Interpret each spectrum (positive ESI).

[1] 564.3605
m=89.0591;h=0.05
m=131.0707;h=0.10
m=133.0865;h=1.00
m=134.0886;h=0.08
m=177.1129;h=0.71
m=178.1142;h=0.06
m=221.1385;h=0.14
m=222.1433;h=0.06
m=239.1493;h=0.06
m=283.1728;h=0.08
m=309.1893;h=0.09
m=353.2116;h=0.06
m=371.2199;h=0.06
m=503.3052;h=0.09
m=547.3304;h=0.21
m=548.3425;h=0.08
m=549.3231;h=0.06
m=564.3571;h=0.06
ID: Likely dodecaethylene glycol, OCCOCCOCCOCCOCCOCCOCCOCCOCCOCCOCCOCCO (C24H50O13, [M+NH4]+). Likely class: Organooxygen compounds. (p = 0.81). RT 3.9 min.
Peaks: 89.0591: C4H9O2+ | 131.0707: C6H11O3+ | 133.0865: C6H13O3+ | 177.1129: C8H17O4+ | 221.1385: C10H21O5+ | 239.1493: C10H23O6+ | 283.1728: C12H27O7+ | 309.1893: C14H29O7+ | 503.3052: C22H47O12+ | 547.3304: C24H51O13+ | 564.3571: C24H54NO13+ precursor
Chance of each structure for C24H50O13 [M+NH4]+: dodecaethylene glycol, OCCOCCOCCOCCOCCOCCOCCOCCOCCOCCOCCOCCO: 81% | other: 19%

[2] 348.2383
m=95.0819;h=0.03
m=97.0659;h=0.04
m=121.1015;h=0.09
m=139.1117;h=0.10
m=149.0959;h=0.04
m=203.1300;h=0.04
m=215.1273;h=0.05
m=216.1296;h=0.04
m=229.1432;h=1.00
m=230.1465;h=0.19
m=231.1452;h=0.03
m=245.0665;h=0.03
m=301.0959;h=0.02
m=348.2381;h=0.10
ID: Ion formula probably C17H34NO6+. (p = 0.67). RT 4.1 min.
Peaks: 121.1015: C9H13+ | 139.1117: C9H15O+ | 149.0959: C10H13O+ | 215.1273: C11H19O4+ | 229.1432: C12H21O4+ | 348.2381: C17H34NO6+ precursor

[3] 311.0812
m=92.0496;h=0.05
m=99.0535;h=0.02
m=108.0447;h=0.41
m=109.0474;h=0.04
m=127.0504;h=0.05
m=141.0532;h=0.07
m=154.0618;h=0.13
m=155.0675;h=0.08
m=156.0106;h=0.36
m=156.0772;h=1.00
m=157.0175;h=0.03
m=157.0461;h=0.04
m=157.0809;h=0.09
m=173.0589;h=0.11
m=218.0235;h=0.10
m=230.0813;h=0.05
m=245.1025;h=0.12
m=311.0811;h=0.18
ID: Likely Sulfadimethoxine, COc1cc(NS(=O)(=O)c2ccc(N)cc2)nc(OC)n1 (C12H14N4O4S, [M+H]+). Likely class: Benzene and substituted derivatives. (p = 0.78). RT 4.7 min.
Peaks: 92.0496: C6H6N+ | 108.0447: C6H6NO+ | 127.0504: C5H7N2O2+ | 154.0618: C6H8N3O2+ | 156.0106: C6H6NO2S+ | 156.0772: C6H10N3O2+ | 218.0235: C6H8N3O4S+ | 245.1025: C12H13N4O2+ | 311.0811: C12H15N4O4S+ precursor
Chance of each structure for C12H14N4O4S [M+H]+: Sulfadimethoxine, COc1cc(NS(=O)(=O)c2ccc(N)cc2)nc(OC)n1: 78% | sulphamoprine, COc1cc(OC)nc(NS(=O)(=O)c2ccc(N)cc2)n1: 9% | Sulfadoxine, COc1ncnc(NS(=O)(=O)c2ccc(N)cc2)c1OC: 5% | other: 8%

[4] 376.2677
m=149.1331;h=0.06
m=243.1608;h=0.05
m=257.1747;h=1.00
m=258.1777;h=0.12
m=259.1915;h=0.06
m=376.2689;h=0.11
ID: Formula candidates: C19H38NO6+, score 0.51. If C19H38NO6+: fragments: 259.1915 C14H27O4+, 257.1747 C14H25O4+, 243.1608 C13H23O4+, 149.1331 C11H17+. RT 4.8 min.

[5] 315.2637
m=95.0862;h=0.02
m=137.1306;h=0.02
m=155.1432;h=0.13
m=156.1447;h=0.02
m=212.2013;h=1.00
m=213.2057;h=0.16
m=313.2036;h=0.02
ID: [M+H]+ of C17H34N2O3; best candidate, uncertain: 2-[3-(decanoylamino)propyl-dimethylazaniumyl]acetate, CCCCCCCCCC(=O)NCCC[N+](C)(C)CC(=O)[O-]. (p = 0.54). RT 5.3 min.
Peaks: 155.1432: C10H19O+ | 212.2013: C13H26NO+
Chance of each structure for C17H34N2O3 [M+H]+: 2-[3-(decanoylamino)propyl-dimethylazaniumyl]acetate, CCCCCCCCCC(=O)NCCC[N+](C)(C)CC(=O)[O-]: 54% | other: 46%

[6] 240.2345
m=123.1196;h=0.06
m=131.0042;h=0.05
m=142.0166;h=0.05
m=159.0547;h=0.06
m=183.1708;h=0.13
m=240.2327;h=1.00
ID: Ion formula probably C15H30NO+. A better scan would help confirm this. RT 6.2 min.

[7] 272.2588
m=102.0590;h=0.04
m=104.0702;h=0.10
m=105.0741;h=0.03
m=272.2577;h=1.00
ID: Ion formula probably C16H34NO2+. A better scan would help confirm this. (p = 0.88). RT 6.5 min.
Peaks: 104.0702: C4H10NO2+ | 272.2577: C16H34NO2+ precursor
Chance of each structure for C16H33NO2 [M+H]+: 2-(Dodecyldimethylammonio)acetate, CCCCCCCCCCCC[N+](C)(C)CC(=O)[O-]: 12% | other: 88%

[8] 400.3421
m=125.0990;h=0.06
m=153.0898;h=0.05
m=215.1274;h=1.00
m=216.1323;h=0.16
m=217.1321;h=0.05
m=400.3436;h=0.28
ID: Ion formula probably C23H46NO4+. (p = 0.90). RT 6.7 min.
Peaks: 153.0898: C9H13O2+ | 215.1274: C11H19O4+ | 400.3436: C23H46NO4+ precursor

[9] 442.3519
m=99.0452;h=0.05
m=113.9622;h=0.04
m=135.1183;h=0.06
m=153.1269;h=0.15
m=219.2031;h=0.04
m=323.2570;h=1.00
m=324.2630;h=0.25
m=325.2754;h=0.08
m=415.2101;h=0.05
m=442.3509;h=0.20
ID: Formula candidates: C25H48NO5+, score 0.75. If C25H48NO5+: fragment formulas: 325.2754 C20H37O3+, 323.2570 C20H35O3+, 153.1269 C10H17O+, 135.1183 C10H15+, 99.0452 C5H7O2+. RT 7.1 min.

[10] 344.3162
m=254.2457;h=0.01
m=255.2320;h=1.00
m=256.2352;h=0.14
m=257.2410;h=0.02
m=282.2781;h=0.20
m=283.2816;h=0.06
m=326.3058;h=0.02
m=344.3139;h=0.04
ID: Ion formula probably C20H42NO3+. (p = 0.74). RT 7.6 min.
Peaks: 255.2320: C16H31O2+ | 282.2781: C18H36NO+ | 344.3139: C20H42NO3+ precursor

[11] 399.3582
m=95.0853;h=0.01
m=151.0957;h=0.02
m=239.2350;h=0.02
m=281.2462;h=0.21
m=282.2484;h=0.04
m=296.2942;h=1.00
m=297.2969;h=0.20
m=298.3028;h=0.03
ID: [M+H]+ of C23H46N2O3; probably pendecamaine, CCCCCCCCCCCCCCCC(=O)NCCC[N+](C)(C)CC(=O)[O-] or a near isomer. Likely class: Carboxylic acids and derivatives. (p = 0.81). RT 7.7 min.
Peaks: 281.2462: C18H33O2+ | 296.2942: C19H38NO+
Chance of each structure for C23H46N2O3 [M+H]+: pendecamaine, CCCCCCCCCCCCCCCC(=O)NCCC[N+](C)(C)CC(=O)[O-]: 81% | other: 19%

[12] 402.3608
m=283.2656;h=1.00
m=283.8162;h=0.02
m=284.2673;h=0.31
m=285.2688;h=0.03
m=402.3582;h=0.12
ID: Ion formula probably C23H48NO4+. (p = 0.63). RT 8.0 min.
Peaks: 283.2656: C18H35O2+ | 402.3582: C23H48NO4+ precursor
Chance of each structure for C23H48NO4 [M]+: 2-hexadecanoyloxyethyl-bis(2-hydroxyethyl)-methylazanium, CCCCCCCCCCCCCCCC(=O)OCC[N+](C)(CCO)CCO: 47% | other: 53%

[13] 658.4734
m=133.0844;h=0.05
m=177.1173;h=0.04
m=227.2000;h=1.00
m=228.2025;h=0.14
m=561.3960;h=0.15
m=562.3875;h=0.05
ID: [M+NH4]+ of C32H64O12; probably CCCCCCCCCCCC(=O)OCCOCCOCCOCCOCCOCCOCCOCCOCCOCCO or a near isomer. (p = 0.72). RT 8.2 min.
Peaks: 133.0844: C6H13O3+ | 227.2000: C14H27O2+ | 561.3960: C30H57O9+
Chance of each structure for C32H64O12 [M+NH4]+: CCCCCCCCCCCC(=O)OCCOCCOCCOCCOCCOCCOCCOCCOCCOCCO: 72% | other: 28%

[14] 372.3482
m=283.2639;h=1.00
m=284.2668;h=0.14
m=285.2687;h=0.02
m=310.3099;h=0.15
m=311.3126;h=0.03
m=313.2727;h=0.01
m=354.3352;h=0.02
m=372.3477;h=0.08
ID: Ion C22H46NO3+, likely [M+H]+ of C22H45NO3; structure open. (p = 0.82). RT 8.2 min.
Peaks: 283.2639: C18H35O2+ | 310.3099: C20H40NO+ | 372.3477: C22H46NO3+ precursor
Chance of each structure for C22H46NO3 [M]+: 2-hexadecanoyloxyethyl-(2-hydroxyethyl)-dimethylazanium, CCCCCCCCCCCCCCCC(=O)OCC[N+](C)(C)CCO: 11% | other: 89%

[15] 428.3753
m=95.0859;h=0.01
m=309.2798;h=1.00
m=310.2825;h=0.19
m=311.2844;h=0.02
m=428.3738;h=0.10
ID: [M]+ of C25H50NO4; a weak lead is CCCCCCCCC=CCCCCCCCC(=O)OCC[N+](C)(CCO)CCO or something close to it. (p = 0.59). RT 8.3 min.
Peaks: 309.2798: C20H37O2+ | 428.3738: C25H50NO4+ precursor
Chance of each structure for C25H50NO4 [M]+: CCCCCCCCC=CCCCCCCCC(=O)OCC[N+](C)(CCO)CCO: 59% | other: 41%

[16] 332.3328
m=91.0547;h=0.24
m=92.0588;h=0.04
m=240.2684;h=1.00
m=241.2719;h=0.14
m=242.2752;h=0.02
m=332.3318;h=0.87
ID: [M]+ of C23H42N; a weak lead is dodecyl-[(4-ethylphenyl)methyl]-dimethylazanium, CCCCCCCCCCCC[N+](C)(C)Cc1ccc(CC)cc1 or something close to it. A better scan would help confirm this. (p = 0.54). RT 8.4 min.
Peaks: 91.0547: C7H7+ | 240.2684: C16H34N+ | 332.3318: C23H42N+ precursor
Chance of each structure for C23H42N [M]+: dodecyl-[(4-ethylphenyl)methyl]-dimethylazanium, CCCCCCCCCCCC[N+](C)(C)Cc1ccc(CC)cc1: 54% | other: 46%

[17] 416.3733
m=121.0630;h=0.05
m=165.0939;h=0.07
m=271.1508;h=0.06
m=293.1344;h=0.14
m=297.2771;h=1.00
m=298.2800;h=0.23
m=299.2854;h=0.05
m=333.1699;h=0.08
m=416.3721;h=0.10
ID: Ion formula C24H50NO4+; adduct and structure open. A better scan would help confirm this. (p = 0.97). RT 8.4 min.
Peaks: 121.0630: C8H9O+ | 297.2771: C19H37O2+ | 416.3721: C24H50NO4+ precursor

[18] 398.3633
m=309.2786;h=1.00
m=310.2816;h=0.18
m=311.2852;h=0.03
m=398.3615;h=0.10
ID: [M]+ of C24H48NO3; a weak lead is CCCCCCCCC=CCCCCCCCC(=O)OCC[N+](C)(C)CCO or something close to it. Likely class: Fatty Acyls. (p = 0.58). RT 8.5 min.
Peaks: 309.2786: C20H37O2+ | 398.3615: C24H48NO3+ precursor
Chance of each structure for C24H48NO3 [M]+: CCCCCCCCC=CCCCCCCCC(=O)OCC[N+](C)(C)CCO: 58% | other: 42%

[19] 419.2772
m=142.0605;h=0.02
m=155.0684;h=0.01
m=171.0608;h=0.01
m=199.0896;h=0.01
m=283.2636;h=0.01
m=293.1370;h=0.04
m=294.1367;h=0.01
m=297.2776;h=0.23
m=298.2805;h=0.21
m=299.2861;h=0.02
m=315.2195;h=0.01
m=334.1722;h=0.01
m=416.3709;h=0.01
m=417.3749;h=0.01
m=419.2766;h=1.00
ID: Ion formula probably C23H40NaO5+. This ion alone may not settle the call. (p = 0.62). RT 8.5 min.
Peaks: 171.0608: C6H12NaO4+ | 283.2636: C18H35O2+ | 293.1370: C14H22NaO5+ | 297.2776: C19H37O2+ | 419.2766: C23H40NaO5+ precursor

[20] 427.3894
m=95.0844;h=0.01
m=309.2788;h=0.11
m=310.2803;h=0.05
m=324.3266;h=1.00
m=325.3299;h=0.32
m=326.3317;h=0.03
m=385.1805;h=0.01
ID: [M+H]+ of C25H50N2O3; a weak lead is carboxymethyl-dimethyl-[3-(octadecanoylamino)propyl]azanium, CCCCCCCCCCCCCCCCCC(=O)NCCC[N+](C)(C)CC(=O)[O-] or something close to it. (p = 0.68). RT 8.6 min.
Peaks: 309.2788: C20H37O2+ | 324.3266: C21H42NO+
Chance of each structure for C25H50N2O3 [M+H]+: carboxymethyl-dimethyl-[3-(octadecanoylamino)propyl]azanium, CCCCCCCCCCCCCCCCCC(=O)NCCC[N+](C)(C)CC(=O)[O-]: 68% | CC(C)CCCCCCCCCCCCCCC(=O)NCCC[N+](C)(C)CC(=O)[O-]: 6% | other: 26%

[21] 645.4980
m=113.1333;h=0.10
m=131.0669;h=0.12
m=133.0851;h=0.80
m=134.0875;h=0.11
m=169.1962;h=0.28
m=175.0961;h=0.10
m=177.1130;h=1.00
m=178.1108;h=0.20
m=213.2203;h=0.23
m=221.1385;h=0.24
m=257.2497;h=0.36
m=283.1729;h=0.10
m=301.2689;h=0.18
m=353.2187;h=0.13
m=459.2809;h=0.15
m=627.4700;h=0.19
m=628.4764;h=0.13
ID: Precursor loses NH3 to 628.4764. By mass alone: 169.1962 C12H25+, 113.1333 C8H17+. RT 8.6 min.

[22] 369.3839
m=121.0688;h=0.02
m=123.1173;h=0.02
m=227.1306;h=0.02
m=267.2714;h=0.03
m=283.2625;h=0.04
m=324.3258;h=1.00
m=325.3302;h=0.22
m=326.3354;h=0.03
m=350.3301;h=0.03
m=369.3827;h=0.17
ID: [M+H]+ of C23H48N2O; probably Stearamidopropyl dimethylamine, CCCCCCCCCCCCCCCCCC(=O)NCCCN(C)C or a near isomer. Likely class: Fatty Acyls. (p = 0.80). RT 8.6 min.
Peaks: 324.3258: C21H42NO+ | 369.3827: C23H49N2O+ precursor
Chance of each structure for C23H48N2O [M+H]+: Stearamidopropyl dimethylamine, CCCCCCCCCCCCCCCCCC(=O)NCCCN(C)C: 80% | other: 20%

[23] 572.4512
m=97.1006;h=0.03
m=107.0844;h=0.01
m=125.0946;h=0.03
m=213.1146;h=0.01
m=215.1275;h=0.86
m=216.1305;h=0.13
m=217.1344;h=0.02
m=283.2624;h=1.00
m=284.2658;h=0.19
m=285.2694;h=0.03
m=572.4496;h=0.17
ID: Ion formula probably C32H62NO7+. (p = 0.67). RT 8.7 min.
Peaks: 215.1275: C11H19O4+ | 283.2624: C18H35O2+ | 572.4496: C32H62NO7+ precursor
Chance of each structure for C32H62NO7 [M]+: CCCCCCCCCCCCCCCC(=O)OCC[N+](C)(CCO)CCOC(=O)CCCCCCCC(=O)O (in silico): 14% | other: 86%

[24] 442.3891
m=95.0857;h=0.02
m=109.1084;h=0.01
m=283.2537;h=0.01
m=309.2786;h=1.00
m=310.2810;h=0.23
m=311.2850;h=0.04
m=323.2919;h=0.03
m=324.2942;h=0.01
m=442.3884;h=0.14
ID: Ion formula probably C26H52NO4+. A better scan would help confirm this. (p = 0.87). RT 8.7 min.
Peaks: 309.2786: C20H37O2+ | 442.3884: C26H52NO4+ precursor

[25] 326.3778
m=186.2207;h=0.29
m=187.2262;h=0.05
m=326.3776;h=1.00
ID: Didecyl-dimethylammonium, CCCCCCCCCC[N+](C)(C)CCCCCCCCCC or a close isomer (C22H48N, [M]+). Likely class: Organonitrogen compounds. (p = 0.96). RT 8.8 min.
Peaks: 186.2207: C12H28N+ | 326.3776: C22H48N+ precursor
Chance of each structure for C22H48N [M]+: Didecyl-dimethylammonium, CCCCCCCCCC[N+](C)(C)CCCCCCCCCC: 96% | other: 4%

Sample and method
Study organism: Homo sapiens
MS platform: maXis
Preparation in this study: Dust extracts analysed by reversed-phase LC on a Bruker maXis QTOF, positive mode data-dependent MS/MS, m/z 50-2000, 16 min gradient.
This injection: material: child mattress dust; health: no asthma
Title: Mattress Dust
